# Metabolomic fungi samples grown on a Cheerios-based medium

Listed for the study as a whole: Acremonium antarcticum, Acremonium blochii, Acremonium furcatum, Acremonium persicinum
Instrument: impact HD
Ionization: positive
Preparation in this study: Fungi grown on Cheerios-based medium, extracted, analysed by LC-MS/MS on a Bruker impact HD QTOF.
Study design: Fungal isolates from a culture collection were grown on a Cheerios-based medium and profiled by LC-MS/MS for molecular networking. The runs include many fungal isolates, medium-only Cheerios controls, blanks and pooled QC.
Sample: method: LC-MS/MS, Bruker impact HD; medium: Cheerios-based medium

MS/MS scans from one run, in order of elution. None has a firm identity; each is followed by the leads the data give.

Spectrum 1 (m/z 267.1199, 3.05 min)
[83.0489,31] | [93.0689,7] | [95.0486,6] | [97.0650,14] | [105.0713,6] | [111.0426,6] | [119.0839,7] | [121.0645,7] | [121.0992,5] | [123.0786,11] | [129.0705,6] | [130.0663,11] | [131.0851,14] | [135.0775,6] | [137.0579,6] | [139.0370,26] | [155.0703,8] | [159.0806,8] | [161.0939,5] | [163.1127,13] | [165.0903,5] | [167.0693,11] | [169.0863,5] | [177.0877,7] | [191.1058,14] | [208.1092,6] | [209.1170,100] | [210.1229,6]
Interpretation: Ion formula probably C14H19O5+. A better scan would help confirm this.
Peak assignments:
209.1170: C12H17O3+ (loss of C2H2O2)
191.1058: C12H15O2+ (loss of C2H4O3)
169.0863: C9H13O3+ (loss of C5H6O2)
167.0693: C9H11O3+ (loss of C5H8O2)
165.0903: C10H13O2+ (loss of C4H6O3)
163.1127: C11H15O+ (loss of C3H4O4)
161.0939: C11H13O+ (loss of C3H6O4)
159.0806: C11H11O+ (loss of C3H8O4)
155.0703: C8H11O3+ (loss of C6H8O2)
139.0370: C7H7O3+ (loss of C7H12O2)
131.0851: C10H11+ (loss of C4H8O5)
129.0705: C10H9+ (loss of C4H10O5)
121.0992: C9H13+ (loss of C5H6O5)
121.0645: C8H9O+ (loss of C6H10O4)
119.0839: C9H11+ (loss of C5H8O5)
111.0426: C6H7O2+ (loss of C8H12O3)
97.0650: C6H9O+ (loss of C8H10O4)
95.0486: C6H7O+ (loss of C8H12O4)
93.0689: C7H9+ (loss of C7H10O5)
83.0489: C5H7O+ (loss of C9H12O4)

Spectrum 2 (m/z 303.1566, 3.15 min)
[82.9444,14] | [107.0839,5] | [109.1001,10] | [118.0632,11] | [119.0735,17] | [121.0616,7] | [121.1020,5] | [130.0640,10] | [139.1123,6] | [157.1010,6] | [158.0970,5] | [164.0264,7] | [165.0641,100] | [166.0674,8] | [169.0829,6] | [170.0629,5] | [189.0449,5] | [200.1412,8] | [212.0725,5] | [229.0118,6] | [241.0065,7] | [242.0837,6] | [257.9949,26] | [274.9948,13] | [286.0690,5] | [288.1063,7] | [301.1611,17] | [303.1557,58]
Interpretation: Ion formula probably C18H23O4+. A better scan would help confirm this. Some main peaks are unassigned, so the spectrum may be mixed.

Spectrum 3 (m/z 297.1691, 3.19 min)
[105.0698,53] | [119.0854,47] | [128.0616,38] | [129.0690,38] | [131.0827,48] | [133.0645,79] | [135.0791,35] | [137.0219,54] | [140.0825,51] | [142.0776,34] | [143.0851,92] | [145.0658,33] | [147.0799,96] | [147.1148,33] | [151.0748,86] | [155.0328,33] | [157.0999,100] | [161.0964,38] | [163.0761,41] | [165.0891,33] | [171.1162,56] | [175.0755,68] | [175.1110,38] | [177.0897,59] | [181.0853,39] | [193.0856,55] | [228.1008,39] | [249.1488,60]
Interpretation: Ion C16H25O5+, likely [M+H]+ of C16H24O5; structure open.
Peak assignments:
249.1488: C15H21O3+ (loss of CH4O2)
193.0856: C11H13O3+ (loss of C5H12O2)
181.0853: C10H13O3+ (loss of C6H12O2)
177.0897: C11H13O2+ (loss of C5H12O3)
175.1110: C12H15O+ (loss of C4H10O4)
171.1162: C13H15+ (loss of C3H10O5)
165.0891: C10H13O2+ (loss of C6H12O3)
163.0761: C10H11O2+ (loss of C6H14O3)
161.0964: C11H13O+ (loss of C5H12O4)
157.0999: C12H13+ (loss of C4H12O5)
155.0328: C7H7O4+ (loss of C9H18O)
151.0748: C9H11O2+ (loss of C7H14O3)
147.1148: C11H15+ (loss of C5H10O5)
147.0799: C10H11O+ (loss of C6H14O4)
143.0851: C11H11+ (loss of C5H14O5)
137.0219: C7H5O3+ (loss of C9H20O2)
135.0791: C9H11O+ (loss of C7H14O4)
133.0645: C9H9O+ (loss of C7H16O4)
129.0690: C10H9+ (loss of C6H16O5)
119.0854: C9H11+ (loss of C7H14O5)
105.0698: C8H9+ (loss of C8H16O5)

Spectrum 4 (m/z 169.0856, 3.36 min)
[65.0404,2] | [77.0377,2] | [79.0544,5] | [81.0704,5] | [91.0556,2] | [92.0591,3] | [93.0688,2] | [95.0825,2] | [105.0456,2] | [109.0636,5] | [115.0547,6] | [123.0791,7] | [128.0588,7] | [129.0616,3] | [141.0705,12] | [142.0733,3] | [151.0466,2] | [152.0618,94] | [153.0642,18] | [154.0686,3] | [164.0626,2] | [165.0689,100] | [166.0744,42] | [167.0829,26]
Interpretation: Composition C9H13O3+; not identified further. A better scan would help confirm this. Some main peaks are unassigned, so the spectrum may be mixed.

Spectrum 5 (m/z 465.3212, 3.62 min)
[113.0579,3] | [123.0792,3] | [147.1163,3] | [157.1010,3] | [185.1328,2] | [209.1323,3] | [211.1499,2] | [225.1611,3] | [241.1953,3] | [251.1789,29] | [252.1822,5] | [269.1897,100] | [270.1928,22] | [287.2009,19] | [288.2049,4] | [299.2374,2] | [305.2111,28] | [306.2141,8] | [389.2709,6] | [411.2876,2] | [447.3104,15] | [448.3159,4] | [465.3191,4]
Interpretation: Ion C27H45O6+, likely [M+H]+ of C27H44O6; structure open. Some main peaks are unassigned, so the spectrum may be mixed.

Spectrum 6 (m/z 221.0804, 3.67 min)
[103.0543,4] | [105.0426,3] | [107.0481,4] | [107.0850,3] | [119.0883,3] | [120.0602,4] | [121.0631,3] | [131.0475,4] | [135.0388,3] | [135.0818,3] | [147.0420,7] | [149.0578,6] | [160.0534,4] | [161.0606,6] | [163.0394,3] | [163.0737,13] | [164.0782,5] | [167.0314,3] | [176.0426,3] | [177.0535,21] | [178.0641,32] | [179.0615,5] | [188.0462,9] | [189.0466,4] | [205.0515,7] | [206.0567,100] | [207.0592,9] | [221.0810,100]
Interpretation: Likely Eugenitin, COc1cc2oc(C)cc(=O)c2c(O)c1C or a close isomer (C12H12O4, [M+H]+). Likely class: Benzopyrans.
Peak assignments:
221.0810: C12H13O4+ (precursor)
177.0535: C10H9O3+ (loss of C2H4O)
163.0737: C10H11O2+ (loss of C2H2O2)
149.0578: C9H9O2+ (loss of C3H4O2)
147.0420: C9H7O2+ (loss of C3H6O2)
131.0475: C9H7O+ (loss of C3H6O3)
103.0543: C8H7+ (loss of C4H6O4)
Chance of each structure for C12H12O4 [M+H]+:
Eugenitin, COc1cc2oc(C)cc(=O)c2c(O)c1C, p=30%
2,6-dimethyl-5-methoxyl-7-hydroxylchromone, COc1c(C)c(O)cc2oc(C)cc(=O)c12, p=6%
Isoeugenitin, COc1cc(O)c2c(=O)cc(C)oc2c1C, p=4%
something else, p=60%

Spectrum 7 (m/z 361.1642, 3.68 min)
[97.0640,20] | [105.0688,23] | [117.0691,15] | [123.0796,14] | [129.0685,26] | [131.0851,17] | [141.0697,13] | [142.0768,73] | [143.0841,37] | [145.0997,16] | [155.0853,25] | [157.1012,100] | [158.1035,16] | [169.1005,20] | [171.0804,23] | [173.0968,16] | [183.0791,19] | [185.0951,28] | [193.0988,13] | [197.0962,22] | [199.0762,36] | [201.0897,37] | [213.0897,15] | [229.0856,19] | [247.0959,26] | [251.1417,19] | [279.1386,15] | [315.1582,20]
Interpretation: Likely Triptolide, CC(C)C12OC1C1OC13C1(C)CCC4=C(COC4=O)C1CC1OC13C2O (C20H24O6, [M+H]+).
Peak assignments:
315.1582: C19H23O4+ (loss of CH2O2)
279.1386: C19H19O2+ (loss of CH6O4)
251.1417: C18H19O+ (loss of C2H6O5)
247.0959: C14H15O4+ (loss of C6H10O2)
229.0856: C14H13O3+ (loss of C6H12O3)
213.0897: C14H13O2+ (loss of C6H12O4)
201.0897: C13H13O2+ (loss of C7H12O4)
199.0762: C13H11O2+ (loss of C7H14O4)
197.0962: C14H13O+ (loss of C6H12O5)
193.0988: C15H13+ (loss of C5H12O6)
185.0951: C13H13O+ (loss of C7H12O5)
183.0791: C13H11O+ (loss of C7H14O5)
173.0968: C12H13O+ (loss of C8H12O5)
171.0804: C12H11O+ (loss of C8H14O5)
169.1005: C13H13+ (loss of C7H12O6)
157.1012: C12H13+
155.0853: C12H11+
145.0997: C11H13+
143.0841: C11H11+
141.0697: C11H9+
131.0851: C10H11+
129.0685: C10H9+
117.0691: C9H9+
105.0688: C8H9+
97.0640: C6H9O+
Chance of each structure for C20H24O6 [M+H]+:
Triptolide, CC(C)C12OC1C1OC13C1(C)CCC4=C(COC4=O)C1CC1OC13C2O, p=81%
something else, p=19%

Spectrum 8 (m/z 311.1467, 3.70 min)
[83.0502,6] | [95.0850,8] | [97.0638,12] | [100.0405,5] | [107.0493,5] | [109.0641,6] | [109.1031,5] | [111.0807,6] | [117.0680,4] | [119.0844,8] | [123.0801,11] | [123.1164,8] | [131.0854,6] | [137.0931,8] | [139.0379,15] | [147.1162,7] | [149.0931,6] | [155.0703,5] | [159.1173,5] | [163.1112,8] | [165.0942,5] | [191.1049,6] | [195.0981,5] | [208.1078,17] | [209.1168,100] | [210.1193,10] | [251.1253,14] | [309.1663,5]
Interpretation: Ion formula probably C16H23O6+.
Peak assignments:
251.1253: C14H19O4+ (loss of C2H4O2)
209.1168: C12H17O3+ (loss of C4H6O3)
191.1049: C12H15O2+ (loss of C4H8O4)
163.1112: C11H15O+ (loss of C5H8O5)
159.1173: C12H15+ (loss of C4H8O6)
155.0703: C8H11O3+ (loss of C8H12O3)
147.1162: C11H15+ (loss of C5H8O6)
139.0379: C7H7O3+ (loss of C9H16O3)
131.0854: C10H11+ (loss of C6H12O6)
123.1164: C9H15+ (loss of C7H8O6)
119.0844: C9H11+ (loss of C7H12O6)
117.0680: C9H9+ (loss of C7H14O6)
111.0807: C7H11O+
109.0641: C7H9O+
107.0493: C7H7O+
97.0638: C6H9O+
95.0850: C7H11+
83.0502: C5H7O+

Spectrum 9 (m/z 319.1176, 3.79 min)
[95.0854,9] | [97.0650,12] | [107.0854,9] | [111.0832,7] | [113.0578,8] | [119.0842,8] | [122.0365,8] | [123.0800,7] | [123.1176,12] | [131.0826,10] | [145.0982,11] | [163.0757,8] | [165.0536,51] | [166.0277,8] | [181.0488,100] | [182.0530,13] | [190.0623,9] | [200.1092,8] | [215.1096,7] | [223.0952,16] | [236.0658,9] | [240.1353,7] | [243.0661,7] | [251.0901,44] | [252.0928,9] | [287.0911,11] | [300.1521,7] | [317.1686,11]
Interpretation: Likely Dechlorogriseofulvin, COC1=CC(=O)CC(C)C12Oc1cc(OC)cc(OC)c1C2=O (C17H18O6, [M+H]+). Likely class: Benzofurans.
Peak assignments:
287.0911: C16H15O5+ (loss of CH4O)
251.0901: C13H15O5+ (loss of C4H4O)
243.0661: C14H11O4+ (loss of C3H8O2)
223.0952: C12H15O4+ (loss of C5H4O2)
181.0488: C9H9O4+ (loss of C8H10O2)
165.0536: C9H9O3+ (loss of C8H10O3)
163.0757: C10H11O2+ (loss of C7H8O4)
123.1176: C9H15+ (loss of C8H4O6)
119.0842: C9H11+
113.0578: C6H9O2+
107.0854: C8H11+
97.0650: C6H9O+
95.0854: C7H11+
Chance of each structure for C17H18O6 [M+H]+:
Dechlorogriseofulvin, COC1=CC(=O)CC(C)C12Oc1cc(OC)cc(OC)c1C2=O, p=75%
COC1=CC(=O)C2(Oc3cc(OC)cc(OC)c3C2=O)C(C)C1, p=9%
something else, p=16%

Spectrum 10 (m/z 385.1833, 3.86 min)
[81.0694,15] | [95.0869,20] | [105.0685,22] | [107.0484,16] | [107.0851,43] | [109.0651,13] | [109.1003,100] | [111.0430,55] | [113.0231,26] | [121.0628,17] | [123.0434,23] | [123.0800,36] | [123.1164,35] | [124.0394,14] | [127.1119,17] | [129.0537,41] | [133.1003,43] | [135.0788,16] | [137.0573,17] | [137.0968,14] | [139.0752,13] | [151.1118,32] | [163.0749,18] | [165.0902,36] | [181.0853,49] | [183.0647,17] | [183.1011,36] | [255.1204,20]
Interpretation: Small ions: 137.0968 C9H13O+, 123.1164 C9H15+, 113.0231 C5H5O3+. Ranked ion formulas (unconfirmed): C19H29O8+ (92% of fragment height). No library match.

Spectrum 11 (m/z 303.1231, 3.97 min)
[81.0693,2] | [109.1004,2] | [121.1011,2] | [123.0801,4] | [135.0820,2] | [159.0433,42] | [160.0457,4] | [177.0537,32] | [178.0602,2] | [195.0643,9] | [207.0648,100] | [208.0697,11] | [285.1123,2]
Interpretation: Likely mycophenolic acid, COc1c(C)c2c(c(O)c1CC=C(C)CCC(=O)O)C(=O)OC2 (C17H20O6, [M+H-H2O]+). Likely class: Isocoumarans.
Peak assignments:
207.0648: C11H11O4+ (piece *Cc1c(O)c2c(c(C)c1OC)COC2=O)
195.0643: C10H11O4+ (piece *c1c(O)c2c(c(C)c1OC)COC2=O)
177.0537: C10H9O3+ (loss of C7H10O2)
159.0433: C10H7O2+ (loss of C7H12O3)
Chance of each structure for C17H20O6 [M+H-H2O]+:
mycophenolic acid, COc1c(C)c2c(c(O)c1CC=C(C)CCC(=O)O)C(=O)OC2, p=86%
COc1c(C)c2c(c(O)c1CC=C(C)CCC(=O)O)CC(=O)O2, p=3%
something else, p=11%

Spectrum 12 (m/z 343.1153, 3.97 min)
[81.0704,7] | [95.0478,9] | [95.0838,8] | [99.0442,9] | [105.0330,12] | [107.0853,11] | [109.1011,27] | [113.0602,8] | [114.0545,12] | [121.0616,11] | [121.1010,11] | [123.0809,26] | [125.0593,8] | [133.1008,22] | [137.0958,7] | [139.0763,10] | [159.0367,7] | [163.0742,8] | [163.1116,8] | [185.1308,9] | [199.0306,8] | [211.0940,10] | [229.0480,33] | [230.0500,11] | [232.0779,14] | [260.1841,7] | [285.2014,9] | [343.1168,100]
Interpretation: Ion formula probably C17H20NaO6+.
Peak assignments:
343.1168: C17H20NaO6+ (precursor)
163.1116: C11H15O+ (loss of C6H5NaO5)
163.0742: C10H11O2+ (loss of C7H9NaO4)
139.0763: C8H11O2+
137.0958: C9H13O+
133.1008: C10H13+
125.0593: C7H9O2+
121.1010: C9H13+
121.0616: C6H10NaO+
113.0602: C6H9O2+
109.1011: C8H13+
107.0853: C8H11+
105.0330: C7H5O+
99.0442: C5H7O2+
81.0704: C6H9+

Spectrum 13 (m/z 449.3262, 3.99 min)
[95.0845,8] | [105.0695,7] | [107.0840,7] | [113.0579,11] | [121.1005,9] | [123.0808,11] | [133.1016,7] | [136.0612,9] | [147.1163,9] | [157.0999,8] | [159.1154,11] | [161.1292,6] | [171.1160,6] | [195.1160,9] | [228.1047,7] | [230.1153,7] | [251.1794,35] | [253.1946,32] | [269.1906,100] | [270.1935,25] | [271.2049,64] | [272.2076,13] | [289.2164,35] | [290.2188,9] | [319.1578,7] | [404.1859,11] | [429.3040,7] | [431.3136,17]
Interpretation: Ion formula probably C27H45O5+. Some main peaks are unassigned, so the spectrum may be mixed.

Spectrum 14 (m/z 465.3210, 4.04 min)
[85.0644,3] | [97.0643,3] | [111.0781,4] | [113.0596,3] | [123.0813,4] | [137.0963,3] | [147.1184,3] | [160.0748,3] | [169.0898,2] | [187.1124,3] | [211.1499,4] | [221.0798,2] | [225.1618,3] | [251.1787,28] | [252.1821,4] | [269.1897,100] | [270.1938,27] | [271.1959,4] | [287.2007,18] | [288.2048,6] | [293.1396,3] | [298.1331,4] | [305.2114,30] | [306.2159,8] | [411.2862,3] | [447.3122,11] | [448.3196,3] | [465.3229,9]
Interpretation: Ion C27H45O6+, likely [M+H]+ of C27H44O6; structure open. Some main peaks are unassigned, so the spectrum may be mixed.

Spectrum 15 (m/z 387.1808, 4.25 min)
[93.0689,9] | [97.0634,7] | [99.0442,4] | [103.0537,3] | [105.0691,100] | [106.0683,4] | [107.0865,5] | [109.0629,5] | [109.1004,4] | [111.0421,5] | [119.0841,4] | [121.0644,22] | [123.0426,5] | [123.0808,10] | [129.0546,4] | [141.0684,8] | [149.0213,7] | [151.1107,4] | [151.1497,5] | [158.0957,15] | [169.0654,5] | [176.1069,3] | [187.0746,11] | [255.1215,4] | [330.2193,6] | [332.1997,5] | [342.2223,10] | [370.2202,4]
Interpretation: Ion formula probably C22H27O6+.
Peak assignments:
187.0746: C12H11O2+
169.0654: C12H9O+
149.0213: C8H5O3+
141.0684: C11H9+
129.0546: C6H9O3+
121.0644: C8H9O+
111.0421: C6H7O2+
109.1004: C8H13+
109.0629: C7H9O+
107.0865: C8H11+
105.0691: C8H9+
99.0442: C5H7O2+
97.0634: C6H9O+
93.0689: C7H9+
Chance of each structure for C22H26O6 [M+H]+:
Cc1ccc(C2OC3COC(c4ccc(C)cc4)OC3C(C(O)CO)O2)cc1, p=47%
something else, p=53%

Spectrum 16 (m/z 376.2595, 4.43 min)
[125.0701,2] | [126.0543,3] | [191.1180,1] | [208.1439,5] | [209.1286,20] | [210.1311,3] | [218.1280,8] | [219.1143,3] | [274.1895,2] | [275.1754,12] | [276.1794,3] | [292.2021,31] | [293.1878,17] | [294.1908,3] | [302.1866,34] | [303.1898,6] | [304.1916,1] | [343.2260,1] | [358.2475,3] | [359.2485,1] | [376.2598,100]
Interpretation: Likely CC(C)(C)C(=O)Nc1cc(NC(=O)C(C)(C)C)cc(NC(=O)C(C)(C)C)c1 (C21H33N3O3, [M+H]+). Likely class: Benzene and substituted derivatives.
Peak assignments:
376.2598: C21H34N3O3+ (precursor)
358.2475: C21H32N3O2+ (loss of H2O)
302.1866: C17H24N3O2+ (loss of C4H10O)
275.1754: C16H23N2O2+ (piece *c1cc(NC(=O)C(C)(C)C)cc(NC(=O)C(C)(C)C)c1)
274.1895: C16H24N3O+ (loss of C5H10O2)
218.1280: C12H16N3O+ (loss of C9H18O2)
209.1286: C11H17N2O2+ (loss of C10H17NO)
208.1439: C11H18N3O+ (loss of C10H16O2)
126.0543: C6H8NO2+
125.0701: C6H9N2O+
Chance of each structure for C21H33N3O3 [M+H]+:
CC(C)(C)C(=O)Nc1cc(NC(=O)C(C)(C)C)cc(NC(=O)C(C)(C)C)c1, p=71%
something else, p=29%

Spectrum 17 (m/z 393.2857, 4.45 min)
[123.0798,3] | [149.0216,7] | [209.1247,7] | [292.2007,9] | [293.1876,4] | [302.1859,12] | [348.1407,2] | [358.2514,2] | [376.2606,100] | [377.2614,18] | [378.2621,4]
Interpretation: Tentatively CC(C)(C)C(=O)Nc1cc(NC(=O)C(C)(C)C)cc(NC(=O)C(C)(C)C)c1 (C21H33N3O3, [M+NH4]+). Likely class: Benzene and substituted derivatives.
Peak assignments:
376.2606: C21H34N3O3+ (loss of NH3)
292.2007: C16H26N3O2+ (loss of C5H11NO)
149.0216: C8H5O3+
Chance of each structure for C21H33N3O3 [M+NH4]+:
CC(C)(C)C(=O)Nc1cc(NC(=O)C(C)(C)C)cc(NC(=O)C(C)(C)C)c1, p=65%
N-[3,5-bis(2-methylbutanoylamino)phenyl]-2-methylbutanamide, CCC(C)C(=O)Nc1cc(NC(=O)C(C)CC)cc(NC(=O)C(C)CC)c1, p=5%
something else, p=30%

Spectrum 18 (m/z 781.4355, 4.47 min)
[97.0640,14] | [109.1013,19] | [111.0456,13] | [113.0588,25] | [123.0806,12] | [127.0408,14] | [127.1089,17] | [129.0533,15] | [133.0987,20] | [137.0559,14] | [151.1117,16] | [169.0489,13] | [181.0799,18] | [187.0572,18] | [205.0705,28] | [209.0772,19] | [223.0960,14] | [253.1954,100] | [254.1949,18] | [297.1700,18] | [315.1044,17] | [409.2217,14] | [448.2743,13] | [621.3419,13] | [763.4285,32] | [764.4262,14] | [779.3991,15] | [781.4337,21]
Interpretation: Ion formula probably C41H65O14+.
Peak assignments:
781.4337: C41H65O14+ (precursor)
763.4285: C41H63O13+ (loss of H2O)
621.3419: C30H53O13+ (loss of C11H12O)
409.2217: C22H33O7+
315.1044: C14H19O8+
297.1700: C16H25O5+
253.1954: C19H25+
223.0960: C12H15O4+
205.0705: C8H13O6+
169.0489: C8H9O4+
151.1117: C10H15O+
129.0533: C6H9O3+
113.0588: C6H9O2+
109.1013: C8H13+
97.0640: C6H9O+

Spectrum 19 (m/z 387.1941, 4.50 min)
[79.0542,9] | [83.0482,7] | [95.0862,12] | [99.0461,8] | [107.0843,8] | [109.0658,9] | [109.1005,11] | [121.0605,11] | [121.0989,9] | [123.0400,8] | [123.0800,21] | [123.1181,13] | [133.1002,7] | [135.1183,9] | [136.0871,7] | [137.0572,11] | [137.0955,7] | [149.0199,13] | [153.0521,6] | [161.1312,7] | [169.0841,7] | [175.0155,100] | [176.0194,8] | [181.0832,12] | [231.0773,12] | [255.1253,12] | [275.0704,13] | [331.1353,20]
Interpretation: Small ions: 109.0658 C7H9O+, 95.0862 C7H11+, 79.0542 C6H7+. No formula scored well. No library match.
